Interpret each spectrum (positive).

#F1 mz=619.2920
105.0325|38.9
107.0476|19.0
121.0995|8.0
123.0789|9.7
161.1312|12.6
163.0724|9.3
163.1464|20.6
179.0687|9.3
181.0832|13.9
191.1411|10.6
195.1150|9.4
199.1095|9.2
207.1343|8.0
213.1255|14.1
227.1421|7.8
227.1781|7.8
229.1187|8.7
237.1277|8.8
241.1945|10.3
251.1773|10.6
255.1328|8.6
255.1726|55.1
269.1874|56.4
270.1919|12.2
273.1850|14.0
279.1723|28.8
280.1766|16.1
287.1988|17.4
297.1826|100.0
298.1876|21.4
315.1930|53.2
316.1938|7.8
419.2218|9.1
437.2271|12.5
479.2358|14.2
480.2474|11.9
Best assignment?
Low-mass fragments fit 163.1464 C12H19+. Retention 8.8 min.

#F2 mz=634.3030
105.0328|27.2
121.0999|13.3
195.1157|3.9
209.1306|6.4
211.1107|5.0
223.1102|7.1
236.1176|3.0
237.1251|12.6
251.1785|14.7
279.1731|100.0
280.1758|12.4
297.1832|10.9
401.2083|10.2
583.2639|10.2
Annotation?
Best ion formula, uncertain: C37H40N5O5+. Estimated probability 0.51. Retention 8.8 min.
Fragment ions: 105.0328 C7H5O+ | 209.1306 C16H17+ | 211.1107 C15H15O+ | 223.1102 C16H15O+ | 237.1251 C17H17O+ | 251.1785 C19H23+ | 279.1731 C20H23O+ | 297.1832 C20H25O2+ | 401.2083 C27H29O3+

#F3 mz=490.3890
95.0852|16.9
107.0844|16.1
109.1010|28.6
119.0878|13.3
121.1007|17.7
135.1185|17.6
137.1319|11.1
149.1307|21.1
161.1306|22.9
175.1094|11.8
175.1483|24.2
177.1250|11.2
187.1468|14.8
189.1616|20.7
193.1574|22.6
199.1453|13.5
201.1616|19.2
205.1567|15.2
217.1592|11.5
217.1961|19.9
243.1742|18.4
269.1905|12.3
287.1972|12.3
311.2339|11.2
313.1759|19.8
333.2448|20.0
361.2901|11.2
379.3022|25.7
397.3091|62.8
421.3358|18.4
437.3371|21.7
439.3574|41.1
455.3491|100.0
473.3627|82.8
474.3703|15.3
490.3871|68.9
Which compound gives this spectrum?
Best ion formula, uncertain: C30H52NO4+. Retention 8.6 min.

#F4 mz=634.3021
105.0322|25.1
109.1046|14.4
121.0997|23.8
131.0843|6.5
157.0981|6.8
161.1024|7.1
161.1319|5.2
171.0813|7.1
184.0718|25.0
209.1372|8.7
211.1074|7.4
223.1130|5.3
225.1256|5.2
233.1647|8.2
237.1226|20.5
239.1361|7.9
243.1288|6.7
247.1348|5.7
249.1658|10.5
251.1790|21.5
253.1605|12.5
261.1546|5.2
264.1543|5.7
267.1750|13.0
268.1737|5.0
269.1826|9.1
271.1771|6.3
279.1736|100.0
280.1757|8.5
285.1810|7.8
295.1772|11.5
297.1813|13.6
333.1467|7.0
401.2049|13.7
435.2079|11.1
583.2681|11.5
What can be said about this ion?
Low-mass fragments fit 131.0843 C10H11+. Retention 8.6 min.

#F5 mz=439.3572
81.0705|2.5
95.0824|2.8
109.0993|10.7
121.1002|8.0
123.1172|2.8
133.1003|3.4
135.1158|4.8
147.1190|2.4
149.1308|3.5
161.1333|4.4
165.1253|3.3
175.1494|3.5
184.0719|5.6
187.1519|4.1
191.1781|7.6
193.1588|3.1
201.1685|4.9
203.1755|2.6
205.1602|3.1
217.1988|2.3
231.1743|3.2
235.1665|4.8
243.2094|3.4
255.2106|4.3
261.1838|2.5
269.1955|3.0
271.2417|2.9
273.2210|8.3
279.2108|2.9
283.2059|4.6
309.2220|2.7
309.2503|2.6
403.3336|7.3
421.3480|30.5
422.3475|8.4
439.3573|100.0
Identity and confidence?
Mass differences fit 2 H2O to 403.3336. Low-mass fragments fit 149.1308 C11H17+, 135.1158 C10H15+, 133.1003 C10H13+. Retention 8.7 min.

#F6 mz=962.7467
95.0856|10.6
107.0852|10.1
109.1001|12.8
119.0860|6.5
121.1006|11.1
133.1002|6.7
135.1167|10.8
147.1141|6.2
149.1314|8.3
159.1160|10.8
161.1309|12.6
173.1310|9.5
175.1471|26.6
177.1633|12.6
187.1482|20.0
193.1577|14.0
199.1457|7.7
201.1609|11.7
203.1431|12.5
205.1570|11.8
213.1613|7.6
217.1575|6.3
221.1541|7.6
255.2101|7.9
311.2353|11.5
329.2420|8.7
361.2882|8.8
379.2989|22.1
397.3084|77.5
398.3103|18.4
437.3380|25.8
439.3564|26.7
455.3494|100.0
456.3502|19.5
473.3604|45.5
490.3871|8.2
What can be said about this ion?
Low-mass fragments fit 173.1310 C13H17+, 159.1160 C12H15+, 149.1314 C11H17+, 133.1002 C10H13+, 109.1001 C8H13+, 107.0852 C8H11+, 95.0856 C7H11+. Retention 8.9 min.

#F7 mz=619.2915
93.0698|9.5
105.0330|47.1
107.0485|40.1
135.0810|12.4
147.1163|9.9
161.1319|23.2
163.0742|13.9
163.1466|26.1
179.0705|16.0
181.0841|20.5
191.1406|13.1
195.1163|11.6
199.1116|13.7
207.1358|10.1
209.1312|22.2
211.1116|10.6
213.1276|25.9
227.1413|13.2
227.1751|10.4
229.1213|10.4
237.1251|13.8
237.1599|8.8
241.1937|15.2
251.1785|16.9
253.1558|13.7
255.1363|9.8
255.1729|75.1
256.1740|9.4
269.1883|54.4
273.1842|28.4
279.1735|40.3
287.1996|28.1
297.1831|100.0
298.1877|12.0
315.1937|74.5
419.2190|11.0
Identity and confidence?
Low-mass fragments fit 163.1466 C12H19+, 147.1163 C11H15+, 107.0485 C7H7O+, 93.0698 C7H9+. Retention 8.7 min.

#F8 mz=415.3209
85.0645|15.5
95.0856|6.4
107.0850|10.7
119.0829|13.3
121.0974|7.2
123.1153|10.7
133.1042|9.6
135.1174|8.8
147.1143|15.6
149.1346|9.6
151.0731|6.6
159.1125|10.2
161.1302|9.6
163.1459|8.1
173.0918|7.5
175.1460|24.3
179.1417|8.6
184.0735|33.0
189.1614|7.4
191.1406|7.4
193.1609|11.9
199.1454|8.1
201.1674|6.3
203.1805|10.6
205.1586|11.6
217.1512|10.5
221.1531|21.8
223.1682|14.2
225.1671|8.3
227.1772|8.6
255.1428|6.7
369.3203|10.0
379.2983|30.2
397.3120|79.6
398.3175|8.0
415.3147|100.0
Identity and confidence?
Mass differences fit 2 H2O to 379.2983. Low-mass fragments fit 123.1153 C9H15+, 107.0850 C8H11+, 95.0856 C7H11+, 85.0645 C5H9O+. Retention 8.7 min.

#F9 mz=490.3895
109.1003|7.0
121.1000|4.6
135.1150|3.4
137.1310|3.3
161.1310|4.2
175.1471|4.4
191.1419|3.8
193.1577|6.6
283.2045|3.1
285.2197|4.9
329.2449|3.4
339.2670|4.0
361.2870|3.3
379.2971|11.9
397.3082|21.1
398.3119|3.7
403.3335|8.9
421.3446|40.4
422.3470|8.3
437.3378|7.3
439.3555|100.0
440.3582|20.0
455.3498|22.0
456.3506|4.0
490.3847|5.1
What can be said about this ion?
Ion C30H52NO4+, likely [M+NH4]+ of C30H48O4; structure open. Retention 8.7 min.

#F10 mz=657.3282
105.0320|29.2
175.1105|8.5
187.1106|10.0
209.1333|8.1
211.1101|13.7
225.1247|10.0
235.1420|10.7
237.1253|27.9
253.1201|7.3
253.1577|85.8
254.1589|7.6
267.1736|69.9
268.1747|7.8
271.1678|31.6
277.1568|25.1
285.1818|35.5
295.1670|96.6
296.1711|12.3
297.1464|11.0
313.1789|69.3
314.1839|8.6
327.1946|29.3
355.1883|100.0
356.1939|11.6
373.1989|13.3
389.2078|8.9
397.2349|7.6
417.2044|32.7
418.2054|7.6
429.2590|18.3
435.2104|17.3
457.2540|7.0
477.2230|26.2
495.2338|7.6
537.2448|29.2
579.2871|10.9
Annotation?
Ranked ion formulas (unconfirmed): C40H46N2NaO5+, score 0.25. Retention 8.8 min.

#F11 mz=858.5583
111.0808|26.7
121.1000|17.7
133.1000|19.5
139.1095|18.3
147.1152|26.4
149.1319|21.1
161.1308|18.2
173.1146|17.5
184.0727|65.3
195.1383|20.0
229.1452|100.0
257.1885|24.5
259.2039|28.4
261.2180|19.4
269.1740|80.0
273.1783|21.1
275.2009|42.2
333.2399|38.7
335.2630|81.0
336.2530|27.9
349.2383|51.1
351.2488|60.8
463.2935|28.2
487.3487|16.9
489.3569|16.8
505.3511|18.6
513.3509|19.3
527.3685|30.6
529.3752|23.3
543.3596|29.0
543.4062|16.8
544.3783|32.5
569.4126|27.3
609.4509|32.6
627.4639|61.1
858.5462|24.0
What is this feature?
Low-mass fragments fit 149.1319 C11H17+, 147.1152 C11H15+, 133.1000 C10H13+. Retention 8.9 min.

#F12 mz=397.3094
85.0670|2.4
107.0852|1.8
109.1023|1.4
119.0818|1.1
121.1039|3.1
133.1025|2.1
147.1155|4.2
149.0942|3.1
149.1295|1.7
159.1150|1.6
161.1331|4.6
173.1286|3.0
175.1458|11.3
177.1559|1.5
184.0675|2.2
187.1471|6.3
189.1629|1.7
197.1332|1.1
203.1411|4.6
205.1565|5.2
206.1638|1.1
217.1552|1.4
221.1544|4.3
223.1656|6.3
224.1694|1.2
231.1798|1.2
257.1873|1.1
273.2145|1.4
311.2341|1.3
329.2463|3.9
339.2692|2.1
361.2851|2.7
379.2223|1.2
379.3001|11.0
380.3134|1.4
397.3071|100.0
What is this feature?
Ion formula C27H41O2+; adduct and structure open. A better scan would help confirm this. Retention 8.9 min.

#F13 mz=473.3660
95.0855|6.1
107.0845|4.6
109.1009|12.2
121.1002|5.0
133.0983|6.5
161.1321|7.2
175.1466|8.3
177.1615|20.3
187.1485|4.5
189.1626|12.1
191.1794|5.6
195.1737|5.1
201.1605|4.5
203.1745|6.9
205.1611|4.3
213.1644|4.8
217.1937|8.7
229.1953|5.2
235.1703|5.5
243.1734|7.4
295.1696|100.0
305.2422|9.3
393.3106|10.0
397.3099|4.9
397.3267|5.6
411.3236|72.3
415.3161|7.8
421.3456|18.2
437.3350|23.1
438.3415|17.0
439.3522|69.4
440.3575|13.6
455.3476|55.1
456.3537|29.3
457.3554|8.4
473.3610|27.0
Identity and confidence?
Low-mass fragments fit 109.1009 C8H13+, 95.0855 C7H11+. Retention 8.8 min.

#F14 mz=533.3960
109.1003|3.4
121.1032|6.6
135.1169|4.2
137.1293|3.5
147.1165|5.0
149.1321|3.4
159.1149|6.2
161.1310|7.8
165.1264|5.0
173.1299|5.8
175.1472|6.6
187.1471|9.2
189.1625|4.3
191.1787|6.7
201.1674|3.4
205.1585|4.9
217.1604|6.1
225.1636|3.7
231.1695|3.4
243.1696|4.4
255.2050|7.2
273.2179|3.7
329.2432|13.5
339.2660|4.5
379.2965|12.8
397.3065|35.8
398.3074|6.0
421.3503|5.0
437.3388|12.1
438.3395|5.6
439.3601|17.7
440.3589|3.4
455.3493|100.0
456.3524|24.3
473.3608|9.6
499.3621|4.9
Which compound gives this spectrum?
Low-mass fragments fit 165.1264 C11H17O+, 147.1165 C11H15+. Retention 9.0 min.

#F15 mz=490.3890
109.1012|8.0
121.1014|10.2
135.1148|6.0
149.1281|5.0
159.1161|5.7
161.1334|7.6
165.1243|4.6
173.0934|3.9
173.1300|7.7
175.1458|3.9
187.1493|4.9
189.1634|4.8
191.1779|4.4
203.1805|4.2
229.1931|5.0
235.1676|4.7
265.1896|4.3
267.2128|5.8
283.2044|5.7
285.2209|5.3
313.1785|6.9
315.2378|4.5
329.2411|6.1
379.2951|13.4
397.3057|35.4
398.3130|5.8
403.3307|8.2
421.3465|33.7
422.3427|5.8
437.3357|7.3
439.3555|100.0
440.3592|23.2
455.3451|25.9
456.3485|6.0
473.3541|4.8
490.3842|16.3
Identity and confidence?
Best ion formula, uncertain: C30H52NO4+. This ion alone may not settle the call. Retention 8.8 min.

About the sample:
Organism or sample type: Euphorbia acanthothamnos
MS platform: maXis
Study design: Pooled ethyl acetate extracts of 43 Euphorbia species from a botanical garden greenhouse were profiled by LC-MS/MS to compare specialized metabolite diversity across species and subgeneric clades. The design is a species survey with one pooled extract per species.
Sample: extract: ethyl acetate then acetonitrile; setting: botanical garden greenhouse; method: LC-MS/MS reverse phase C18, ESI positive, qTOF maXis II; material: whole plant, pooled specimens
Title: Metabolomic profiles of 43 Euphorbia species
